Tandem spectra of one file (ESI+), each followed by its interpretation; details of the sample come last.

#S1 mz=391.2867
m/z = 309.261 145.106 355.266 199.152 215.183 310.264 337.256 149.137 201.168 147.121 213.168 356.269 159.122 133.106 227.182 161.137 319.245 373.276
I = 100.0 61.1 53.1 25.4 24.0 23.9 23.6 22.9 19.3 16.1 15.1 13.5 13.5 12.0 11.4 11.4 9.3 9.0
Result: Composition C24H39O4+; not identified further. This scan alone may not settle the call. Retention time: 350 s.

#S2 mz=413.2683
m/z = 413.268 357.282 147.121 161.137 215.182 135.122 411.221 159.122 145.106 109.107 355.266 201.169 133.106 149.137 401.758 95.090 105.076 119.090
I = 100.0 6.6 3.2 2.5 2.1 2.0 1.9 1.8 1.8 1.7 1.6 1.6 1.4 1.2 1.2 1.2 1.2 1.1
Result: Composition C24H38NaO4+; not identified further. This scan alone may not settle the call. Retention time: 350 s.

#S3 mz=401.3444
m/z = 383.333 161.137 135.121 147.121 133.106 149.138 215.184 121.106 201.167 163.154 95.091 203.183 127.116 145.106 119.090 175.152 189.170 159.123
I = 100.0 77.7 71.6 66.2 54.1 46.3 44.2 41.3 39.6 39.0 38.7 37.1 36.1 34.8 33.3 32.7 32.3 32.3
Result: Composition C27H45O2+; not identified further. Much of the strong signal is not assigned to this ion. Retention time: 353 s.

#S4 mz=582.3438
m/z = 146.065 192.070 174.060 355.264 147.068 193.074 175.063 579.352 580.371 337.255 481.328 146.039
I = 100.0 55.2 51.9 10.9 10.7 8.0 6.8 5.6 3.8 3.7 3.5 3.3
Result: Composition C34H48NO7+; not identified further. This scan alone may not settle the call. Retention time: 354 s.

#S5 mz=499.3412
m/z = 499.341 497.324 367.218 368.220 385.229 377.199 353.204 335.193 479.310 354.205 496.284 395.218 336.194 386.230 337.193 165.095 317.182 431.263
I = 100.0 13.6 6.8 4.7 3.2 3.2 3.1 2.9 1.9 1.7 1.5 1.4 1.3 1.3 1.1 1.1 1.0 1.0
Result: Tentative composition C29H48NaO5+. This scan alone may not settle the call. Retention time: 357 s.

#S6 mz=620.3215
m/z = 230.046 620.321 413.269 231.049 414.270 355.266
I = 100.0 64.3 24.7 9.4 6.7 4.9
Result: Candidate ion formulas, none certain: C29H51NO11P+ 0.28. Retention time: 360 s.

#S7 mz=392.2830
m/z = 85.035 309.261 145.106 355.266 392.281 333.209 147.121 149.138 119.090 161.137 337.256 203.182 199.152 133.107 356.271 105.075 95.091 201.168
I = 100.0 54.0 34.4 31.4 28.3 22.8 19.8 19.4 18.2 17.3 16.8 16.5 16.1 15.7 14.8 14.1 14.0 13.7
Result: Tentative composition C23H38NO4+. This scan alone may not settle the call. Much of the strong signal is not assigned to this ion. Retention time: 362 s.

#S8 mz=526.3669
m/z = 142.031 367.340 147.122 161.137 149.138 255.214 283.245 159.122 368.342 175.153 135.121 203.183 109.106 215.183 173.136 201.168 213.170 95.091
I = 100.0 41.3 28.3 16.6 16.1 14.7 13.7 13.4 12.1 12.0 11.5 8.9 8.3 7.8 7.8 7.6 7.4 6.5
assignment = - [C27H43+ loss of C2H10NO5P] - - - [C19H27+] [C21H31+] - - - - - - - - - - -
Result: C29H53NO5P+; most likely C29H52NO5P as [M+H]+. No structure assigned. Likely class: Steroids and steroid derivatives. This scan alone may not settle the call. (p = 0.74). Retention time: 362 s.

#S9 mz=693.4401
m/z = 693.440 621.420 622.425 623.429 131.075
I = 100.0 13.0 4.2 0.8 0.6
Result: C33H66NaO13+; most likely C33H66O13 as [M+Na]+. No structure assigned. This ion alone may not settle the call. (p = 0.88). Retention time: 364 s.

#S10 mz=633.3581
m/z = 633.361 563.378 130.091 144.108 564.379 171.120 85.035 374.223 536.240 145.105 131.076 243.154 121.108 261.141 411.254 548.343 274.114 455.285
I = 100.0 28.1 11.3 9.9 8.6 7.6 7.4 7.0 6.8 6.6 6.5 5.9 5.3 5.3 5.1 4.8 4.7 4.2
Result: Not annotated. Retention time: 365 s.

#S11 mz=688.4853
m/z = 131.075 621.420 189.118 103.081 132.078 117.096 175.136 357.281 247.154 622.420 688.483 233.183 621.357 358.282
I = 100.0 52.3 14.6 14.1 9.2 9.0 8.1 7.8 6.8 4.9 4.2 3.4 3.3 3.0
assignment = - [C32H61O11+ loss of CH9NO2] - - - - - [C24H37O2+] [C12H23O5+] - [C33H70NO13+ (precursor)] - - -
Result: Tentative composition C33H70NO13+. This scan alone may not settle the call. (p = 0.88). Retention time: 367 s.

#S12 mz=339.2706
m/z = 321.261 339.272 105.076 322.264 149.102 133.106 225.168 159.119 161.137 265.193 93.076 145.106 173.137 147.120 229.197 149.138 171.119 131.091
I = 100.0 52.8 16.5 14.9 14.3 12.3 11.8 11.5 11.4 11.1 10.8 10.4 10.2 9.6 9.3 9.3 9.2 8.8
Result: Tentative composition C24H35O+. Retention time: 371 s.

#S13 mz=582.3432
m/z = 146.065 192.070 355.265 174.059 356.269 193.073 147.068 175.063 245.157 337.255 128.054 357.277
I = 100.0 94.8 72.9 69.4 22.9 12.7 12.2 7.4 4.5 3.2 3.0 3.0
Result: Composition C34H48NO7+; not identified further. This scan alone may not settle the call. Retention time: 375 s.

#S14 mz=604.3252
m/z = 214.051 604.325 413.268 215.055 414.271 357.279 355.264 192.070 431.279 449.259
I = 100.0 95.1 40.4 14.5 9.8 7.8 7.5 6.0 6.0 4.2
assignment = [C12H8NO3+] [C34H47NNaO7+ (precursor)] - - - - - - - -
Result: Tentative composition C34H47NNaO7+. (p = 0.64). Retention time: 377 s.
Chance of each structure for C34H47NO7 [M+Na]+: CC(CCC(=O)O)C1CCC2C3C(O)CC4CC(OC(=O)CC5C(=O)Nc6ccccc65)CCC4(C)C3CC(O)C12C (in silico) (0.23); not listed (0.77)

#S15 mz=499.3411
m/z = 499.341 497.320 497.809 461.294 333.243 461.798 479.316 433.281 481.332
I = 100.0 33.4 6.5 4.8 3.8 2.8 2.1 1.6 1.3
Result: Tentative composition C24H52O8P+. The call may need more than this one scan. Retention time: 379 s.

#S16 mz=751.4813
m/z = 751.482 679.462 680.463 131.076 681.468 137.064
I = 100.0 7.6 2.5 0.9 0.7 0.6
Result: Tentative composition C36H72NaO14+. This ion alone may not settle the call. (p = 0.76). Retention time: 381 s.

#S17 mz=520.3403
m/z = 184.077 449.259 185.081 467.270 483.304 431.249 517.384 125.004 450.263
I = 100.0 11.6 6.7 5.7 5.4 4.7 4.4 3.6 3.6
assignment = [C12H10NO+] - - - - - - - -
Result: C26H51NO7P+; most likely C26H50NO7P as [M+H]+. No structure assigned. Likely class: Glycerophospholipids. (p = 0.92). Retention time: 381 s.

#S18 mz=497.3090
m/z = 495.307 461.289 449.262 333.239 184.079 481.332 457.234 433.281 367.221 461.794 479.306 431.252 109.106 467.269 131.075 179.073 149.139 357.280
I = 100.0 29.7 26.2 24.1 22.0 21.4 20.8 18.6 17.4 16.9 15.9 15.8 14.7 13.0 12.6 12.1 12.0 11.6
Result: Mass differences fit 2 H2O to 461.289. Low-mass fragments fit 149.139 C5H17N4O+. Retention time: 383 s.

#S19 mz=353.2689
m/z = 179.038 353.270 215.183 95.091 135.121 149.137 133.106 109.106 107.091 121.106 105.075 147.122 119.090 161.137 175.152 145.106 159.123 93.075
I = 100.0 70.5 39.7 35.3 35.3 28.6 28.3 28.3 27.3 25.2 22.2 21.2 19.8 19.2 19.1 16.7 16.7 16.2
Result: Tentative composition C21H37O4+. This scan alone may not settle the call. Much of the strong signal is not assigned to this ion. Retention time: 384 s.

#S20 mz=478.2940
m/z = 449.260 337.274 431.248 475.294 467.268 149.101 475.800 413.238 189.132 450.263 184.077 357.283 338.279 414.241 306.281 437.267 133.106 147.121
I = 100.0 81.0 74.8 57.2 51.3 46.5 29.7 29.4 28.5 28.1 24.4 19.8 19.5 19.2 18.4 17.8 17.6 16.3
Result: Composition C23H45NO7P+; not identified further. Retention time: 385 s.

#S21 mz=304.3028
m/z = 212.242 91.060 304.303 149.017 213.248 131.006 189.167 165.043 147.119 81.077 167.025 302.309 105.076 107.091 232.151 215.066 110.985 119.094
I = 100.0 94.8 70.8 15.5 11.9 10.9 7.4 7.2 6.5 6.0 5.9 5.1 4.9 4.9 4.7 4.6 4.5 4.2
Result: Composition C21H38N+; not identified further. This scan alone may not settle the call. Much of the strong signal is not assigned to this ion. Retention time: 389 s.

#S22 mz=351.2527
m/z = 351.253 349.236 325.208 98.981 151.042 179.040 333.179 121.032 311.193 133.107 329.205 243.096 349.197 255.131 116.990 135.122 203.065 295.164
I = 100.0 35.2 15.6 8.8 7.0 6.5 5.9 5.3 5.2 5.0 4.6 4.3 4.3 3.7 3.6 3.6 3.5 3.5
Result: Composition C19H36NaO4+; not identified further. This ion alone may not settle the call. Retention time: 394 s.

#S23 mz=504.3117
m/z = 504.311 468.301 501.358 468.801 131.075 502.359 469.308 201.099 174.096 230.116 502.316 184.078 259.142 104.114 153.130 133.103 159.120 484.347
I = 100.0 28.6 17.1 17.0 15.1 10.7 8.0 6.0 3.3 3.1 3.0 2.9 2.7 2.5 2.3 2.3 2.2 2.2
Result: Tentative composition C25H47NO7P+. May be an in-source fragment. Retention time: 395 s.

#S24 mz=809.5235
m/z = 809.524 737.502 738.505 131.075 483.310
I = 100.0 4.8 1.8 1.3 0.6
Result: Tentative composition C39H78NaO15+. This ion alone may not settle the call. (p = 0.71). Retention time: 397 s.

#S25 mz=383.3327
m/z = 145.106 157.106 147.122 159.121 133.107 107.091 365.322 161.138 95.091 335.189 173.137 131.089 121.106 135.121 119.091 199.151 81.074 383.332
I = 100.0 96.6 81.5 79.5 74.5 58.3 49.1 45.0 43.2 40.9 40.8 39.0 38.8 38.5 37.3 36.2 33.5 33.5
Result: Composition C27H43O+; not identified further. Much of the strong signal is not assigned to this ion. Retention time: 403 s.

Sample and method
Organism: Mus musculus
MS platform: impact
Method: LC-MS C18 positive ESI, maXis Impact
Material: feces
Treatment: Trypanosoma cruzi infection (CL+Luc)
Time: day 90 post-infection
Infection phase: post
Latitude and longitude as deposited: 32.84 N, 117.26 W
Health: Chagas disease (infected)
Extract: 50% methanol
Repository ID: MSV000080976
